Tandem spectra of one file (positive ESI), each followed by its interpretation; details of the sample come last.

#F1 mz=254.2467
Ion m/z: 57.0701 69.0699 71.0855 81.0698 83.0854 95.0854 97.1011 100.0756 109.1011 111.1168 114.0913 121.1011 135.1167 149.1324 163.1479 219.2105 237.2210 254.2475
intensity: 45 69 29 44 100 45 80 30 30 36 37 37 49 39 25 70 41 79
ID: Peaks explained: 219.2105 C16H27+, 97.1011 C7H13+, 83.0854 C6H11+. Likely formula C16H31NO ([M+H]+, ion C16H32NO+). Class: Fatty Acyls. It comes off at 7.8 min.

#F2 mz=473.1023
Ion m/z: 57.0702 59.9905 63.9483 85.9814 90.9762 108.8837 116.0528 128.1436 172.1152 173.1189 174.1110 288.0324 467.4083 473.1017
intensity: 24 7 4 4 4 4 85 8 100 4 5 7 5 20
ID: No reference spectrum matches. Formula: undetermined. By mass alone: 128.1436 C8H18N+, 57.0702 C4H9+. It comes off at 9.2 min.

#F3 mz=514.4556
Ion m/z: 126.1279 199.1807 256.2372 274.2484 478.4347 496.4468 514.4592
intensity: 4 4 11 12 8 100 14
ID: Fragments: 496.4468 C29H58N3O3+, 274.2484 C14H32N3O2+, 256.2372 C14H30N3O+, 199.1807 C11H23N2O+. Likely formula C29H59N3O4 ([M+H]+, ion C29H60N3O4+). It comes off at 4.7 min.

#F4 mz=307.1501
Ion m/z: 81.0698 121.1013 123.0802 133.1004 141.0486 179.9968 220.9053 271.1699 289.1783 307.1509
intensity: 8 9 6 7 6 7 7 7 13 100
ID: Fragment formulas: 121.1013 C9H13+, 81.0698 C6H9+. Best ion formula, uncertain: C15H24NaO5+. It comes off at 4.9 min.

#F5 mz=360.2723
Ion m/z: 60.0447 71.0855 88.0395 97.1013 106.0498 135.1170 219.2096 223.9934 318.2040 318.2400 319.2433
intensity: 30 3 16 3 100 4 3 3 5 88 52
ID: Main product ions: 106.0498 C3H8NO3+, 60.0447 C2H6NO+. Best ion formula, uncertain: C19H38NO5+. It comes off at 7.0 min.

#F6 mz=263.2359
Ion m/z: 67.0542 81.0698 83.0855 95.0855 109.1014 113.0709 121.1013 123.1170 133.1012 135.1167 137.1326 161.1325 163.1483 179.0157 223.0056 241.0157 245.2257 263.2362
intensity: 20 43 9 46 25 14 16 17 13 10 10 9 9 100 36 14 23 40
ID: The ion is C18H31O+. It comes off at 6.6 min.

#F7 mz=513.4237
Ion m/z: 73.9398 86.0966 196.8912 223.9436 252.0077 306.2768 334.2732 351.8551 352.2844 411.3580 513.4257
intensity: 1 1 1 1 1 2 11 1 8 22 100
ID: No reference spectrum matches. Formula candidates: C29H57N2O5+ 0.27. By mass alone: 86.0966 C5H12N+. It comes off at 5.4 min.

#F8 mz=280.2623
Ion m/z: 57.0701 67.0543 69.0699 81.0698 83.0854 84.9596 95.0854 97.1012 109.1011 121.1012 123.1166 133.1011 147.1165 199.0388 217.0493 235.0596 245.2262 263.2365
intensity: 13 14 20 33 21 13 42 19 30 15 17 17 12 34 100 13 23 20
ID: The ion is C18H34NO+. Another ion of the same compound would help confirm this. It comes off at 6.8 min.

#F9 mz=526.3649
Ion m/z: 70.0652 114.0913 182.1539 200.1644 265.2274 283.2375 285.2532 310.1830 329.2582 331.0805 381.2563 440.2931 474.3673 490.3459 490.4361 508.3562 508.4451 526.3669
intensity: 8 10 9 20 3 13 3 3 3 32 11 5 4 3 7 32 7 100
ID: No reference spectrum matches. Formula: undetermined. Mass differences fit H2O to 508.3562, 2 H2O to 490.3459. By mass alone: 114.0913 C6H12NO+, 70.0652 C4H8N+. Commonly read as 70.0652 (proline immonium), though other structures fit. It comes off at 4.8 min.

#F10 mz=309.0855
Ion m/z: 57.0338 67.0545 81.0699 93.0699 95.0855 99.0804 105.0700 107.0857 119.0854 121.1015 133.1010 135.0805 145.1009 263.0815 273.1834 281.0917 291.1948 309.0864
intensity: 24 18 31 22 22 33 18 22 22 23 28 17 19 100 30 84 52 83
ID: Peaks explained: 281.0917 C16H13N2O3+, 263.0815 C16H11N2O2+, 67.0545 C5H7+, 57.0338 C3H5O+. Likely formula C17H12N2O4 ([M+H]+, ion C17H13N2O4+). It comes off at 4.5 min.

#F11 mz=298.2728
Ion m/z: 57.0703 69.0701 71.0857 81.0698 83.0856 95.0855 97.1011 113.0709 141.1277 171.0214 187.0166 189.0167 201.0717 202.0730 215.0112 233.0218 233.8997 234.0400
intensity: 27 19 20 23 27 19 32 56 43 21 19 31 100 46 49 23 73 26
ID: Fragments: 141.1277 C9H17O+, 97.1011 C7H13+, 83.0856 C6H11+, 57.0703 C4H9+. Likely formula C18H32O2 ([M+NH4]+, ion C18H36NO2+). Some main peaks are unassigned, so the spectrum may be mixed. It comes off at 7.4 min.

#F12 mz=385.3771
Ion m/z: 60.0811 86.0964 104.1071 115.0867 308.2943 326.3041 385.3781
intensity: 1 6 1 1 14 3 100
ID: Peaks explained: 308.2943 C20H38NO+, 86.0964 C5H12N+. Best ion formula, uncertain: C23H49N2O2+. It comes off at 4.7 min.

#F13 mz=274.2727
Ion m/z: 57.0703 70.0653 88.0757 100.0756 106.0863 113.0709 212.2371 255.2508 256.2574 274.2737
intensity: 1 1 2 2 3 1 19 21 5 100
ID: Likely formula C16H35NO2 ([M+H]+, ion C16H36NO2+). It comes off at 5.4 min.

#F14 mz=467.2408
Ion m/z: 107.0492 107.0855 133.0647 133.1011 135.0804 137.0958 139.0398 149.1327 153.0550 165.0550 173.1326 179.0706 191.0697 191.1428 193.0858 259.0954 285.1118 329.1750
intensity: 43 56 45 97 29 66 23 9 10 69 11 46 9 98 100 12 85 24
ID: Main product ions: 193.0858 C11H13O3+, 191.1428 C13H19O+, 133.1011 C10H13+. Best ion formula, uncertain: C28H35O6+. It comes off at 5.6 min.

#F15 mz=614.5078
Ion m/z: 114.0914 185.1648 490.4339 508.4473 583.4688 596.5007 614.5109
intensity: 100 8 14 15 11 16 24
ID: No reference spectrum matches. Formula candidates: C34H68N3O6+ 0.32. Mass differences fit H2O to 596.5007, CH5N to 583.4688. By mass alone: 114.0914 C6H12NO+. It comes off at 5.0 min.

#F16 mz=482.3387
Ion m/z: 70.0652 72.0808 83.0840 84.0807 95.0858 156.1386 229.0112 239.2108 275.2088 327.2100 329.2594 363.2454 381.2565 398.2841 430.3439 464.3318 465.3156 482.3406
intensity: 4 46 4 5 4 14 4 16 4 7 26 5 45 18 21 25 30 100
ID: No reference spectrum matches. Formula candidates: C26H48N3O3S+ 0.81. If right, neutral C26H47N3O3S, [M+H]+. By mass alone: 156.1386 C9H18NO+, 84.0807 C5H10N+, 72.0808 C4H10N+. It comes off at 4.8 min.

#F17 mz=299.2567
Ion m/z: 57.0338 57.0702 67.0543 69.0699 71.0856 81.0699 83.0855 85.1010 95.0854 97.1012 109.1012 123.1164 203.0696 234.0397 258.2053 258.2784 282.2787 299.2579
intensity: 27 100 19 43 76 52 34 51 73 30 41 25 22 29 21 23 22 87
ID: Assigned ions: 95.0854 C7H11+, 85.1010 C6H13+, 81.0699 C6H9+, 71.0856 C5H11+, 69.0699 C5H9+, 57.0702 C4H9+. Probably MG 15:0, C18H36O4, as [M+H-H2O]+. It comes off at 6.3 min.

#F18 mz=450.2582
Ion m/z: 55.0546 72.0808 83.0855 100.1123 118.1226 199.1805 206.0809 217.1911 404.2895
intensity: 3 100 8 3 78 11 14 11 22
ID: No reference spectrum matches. Formula candidates: C23H36N3O6+ 0.60. If right, neutral C23H35N3O6, [M+H]+. Assuming C23H36N3O6+: peaks explained: 206.0809 C11H12NO3+, 118.1226 C6H16NO+, 72.0808 C4H10N+. It comes off at 4.5 min.

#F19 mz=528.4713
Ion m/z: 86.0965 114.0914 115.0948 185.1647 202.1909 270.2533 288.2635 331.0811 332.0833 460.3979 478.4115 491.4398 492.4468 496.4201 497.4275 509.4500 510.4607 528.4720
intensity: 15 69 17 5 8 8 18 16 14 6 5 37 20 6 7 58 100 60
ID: Peaks explained: 288.2635 C15H34N3O2+, 114.0914 C6H12NO+. Best ion formula, uncertain: C30H62N3O4+. It comes off at 4.8 min.

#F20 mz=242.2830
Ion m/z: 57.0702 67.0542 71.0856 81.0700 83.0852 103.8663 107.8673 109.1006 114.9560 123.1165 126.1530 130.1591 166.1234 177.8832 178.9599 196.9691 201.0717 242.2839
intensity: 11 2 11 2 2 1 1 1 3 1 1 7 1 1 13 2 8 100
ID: Fragment formulas: 71.0856 C5H11+, 57.0702 C4H9+. The ion is C16H36N+. It comes off at 5.8 min.

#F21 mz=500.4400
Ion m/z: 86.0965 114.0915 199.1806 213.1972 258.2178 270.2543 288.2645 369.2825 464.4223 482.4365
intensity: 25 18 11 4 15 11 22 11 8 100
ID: Assigned ions: 288.2645 C15H34N3O2+, 114.0915 C6H12NO+, 86.0965 C5H12N+. Likely formula C28H57N3O4 ([M+H]+, ion C28H58N3O4+). It comes off at 4.4 min.

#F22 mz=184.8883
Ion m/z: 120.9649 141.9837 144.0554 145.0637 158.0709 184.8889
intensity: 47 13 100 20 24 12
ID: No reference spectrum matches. Formula: undetermined. It comes off at 9.4 min.

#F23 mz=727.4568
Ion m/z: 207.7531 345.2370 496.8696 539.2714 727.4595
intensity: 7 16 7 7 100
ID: The ion is C37H68NaO12+. Another ion of the same compound would help confirm this. It comes off at 7.7 min.

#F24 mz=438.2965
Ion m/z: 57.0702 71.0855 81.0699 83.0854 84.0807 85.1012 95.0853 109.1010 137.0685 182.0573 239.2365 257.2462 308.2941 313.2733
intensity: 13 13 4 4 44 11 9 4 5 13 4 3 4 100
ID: Fragments: 313.2733 C19H37O3+, 84.0807 C5H10N+, 57.0702 C4H9+. Likely formula C21H44NO6P ([M+H]+, ion C21H45NO6P+). Class: Glycerophospholipids. It comes off at 6.8 min.

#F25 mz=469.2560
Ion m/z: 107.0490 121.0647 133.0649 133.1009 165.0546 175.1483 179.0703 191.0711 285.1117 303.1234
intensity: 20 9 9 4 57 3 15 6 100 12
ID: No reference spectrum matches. Formula candidates: C28H37O6+ 0.69. Assuming C28H37O6+: peaks explained: 285.1117 C17H17O4+, 165.0546 C9H9O3+. It comes off at 5.3 min.

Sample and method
Organism or sample type: Elephas maximus
Instrument: Q Exactive
Preparation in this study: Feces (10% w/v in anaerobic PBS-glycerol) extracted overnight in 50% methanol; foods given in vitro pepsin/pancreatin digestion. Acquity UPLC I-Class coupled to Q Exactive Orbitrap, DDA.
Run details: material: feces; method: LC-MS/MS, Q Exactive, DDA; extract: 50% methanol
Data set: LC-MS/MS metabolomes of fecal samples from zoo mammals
Keywords: Feces
Accession: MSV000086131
